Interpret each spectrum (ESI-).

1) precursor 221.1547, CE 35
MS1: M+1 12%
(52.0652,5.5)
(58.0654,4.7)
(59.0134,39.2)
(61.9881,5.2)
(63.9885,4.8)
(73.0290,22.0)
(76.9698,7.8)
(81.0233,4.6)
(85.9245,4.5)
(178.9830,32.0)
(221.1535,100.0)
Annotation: Best ion formula, uncertain: C14H21O2-. This spectrum alone may not be enough to confirm it. Observed at 14.3 min.

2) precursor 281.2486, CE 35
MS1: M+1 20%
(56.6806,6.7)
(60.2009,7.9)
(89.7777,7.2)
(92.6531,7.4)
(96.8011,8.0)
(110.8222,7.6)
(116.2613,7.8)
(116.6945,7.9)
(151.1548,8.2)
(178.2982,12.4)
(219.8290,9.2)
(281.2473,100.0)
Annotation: Best ion formula, uncertain: C18H33O2-. A better scan would help confirm this. Observed at 14.3 min.

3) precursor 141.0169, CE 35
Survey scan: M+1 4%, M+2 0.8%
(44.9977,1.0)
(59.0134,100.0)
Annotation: Likely salt cluster ion: C4H6O4Na-. Observed at 14.3 min.

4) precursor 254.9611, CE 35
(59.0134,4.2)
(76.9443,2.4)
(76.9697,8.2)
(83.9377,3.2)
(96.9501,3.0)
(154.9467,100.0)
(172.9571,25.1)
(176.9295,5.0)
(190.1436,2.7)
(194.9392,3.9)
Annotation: Reads as inorganic or metal-containing ion. The spectrum may be mixed. Observed at 14.3 min.

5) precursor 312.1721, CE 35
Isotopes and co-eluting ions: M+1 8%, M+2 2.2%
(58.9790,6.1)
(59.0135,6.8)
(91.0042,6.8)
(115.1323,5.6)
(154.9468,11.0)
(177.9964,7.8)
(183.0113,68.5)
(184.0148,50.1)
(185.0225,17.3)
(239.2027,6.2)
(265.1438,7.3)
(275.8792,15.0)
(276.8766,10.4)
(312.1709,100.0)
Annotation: The ion is C17H27O3S-. The selected precursor is its M+1 isotope peak. Observed at 14.4 min.

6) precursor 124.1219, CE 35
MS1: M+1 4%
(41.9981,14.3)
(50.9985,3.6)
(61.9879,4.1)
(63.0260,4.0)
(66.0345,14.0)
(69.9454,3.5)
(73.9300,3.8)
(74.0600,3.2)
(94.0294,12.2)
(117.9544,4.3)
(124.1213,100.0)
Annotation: No formula scored well. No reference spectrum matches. Observed at 14.3 min.

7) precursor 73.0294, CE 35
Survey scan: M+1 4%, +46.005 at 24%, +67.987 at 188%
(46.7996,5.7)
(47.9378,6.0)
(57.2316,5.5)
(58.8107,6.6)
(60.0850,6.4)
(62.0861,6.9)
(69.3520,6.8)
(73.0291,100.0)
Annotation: Best ion formula, uncertain: C3H5O2-. Observed at 14.3 min.

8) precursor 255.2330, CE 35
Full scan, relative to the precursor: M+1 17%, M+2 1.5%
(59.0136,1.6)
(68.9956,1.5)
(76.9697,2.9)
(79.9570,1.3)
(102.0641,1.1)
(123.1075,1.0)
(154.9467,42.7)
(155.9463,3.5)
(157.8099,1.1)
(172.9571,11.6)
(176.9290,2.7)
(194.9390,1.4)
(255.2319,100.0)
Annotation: The ion is C16H31O2-. Observed at 14.3 min.

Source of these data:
Species: Homo sapiens
Acquired on: Thermo Orbitrap Fusion Lumos Tribrid
Study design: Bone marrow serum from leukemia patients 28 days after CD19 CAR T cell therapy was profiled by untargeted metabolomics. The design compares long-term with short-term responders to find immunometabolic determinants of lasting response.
Run details: method: HILIC negative; time: day 28 after CAR T infusion; treatment: CD19 CAR T cell therapy; clinical group: leukemia, short-term responder to CD19 CAR T therapy; material: bone marrow serum
Project: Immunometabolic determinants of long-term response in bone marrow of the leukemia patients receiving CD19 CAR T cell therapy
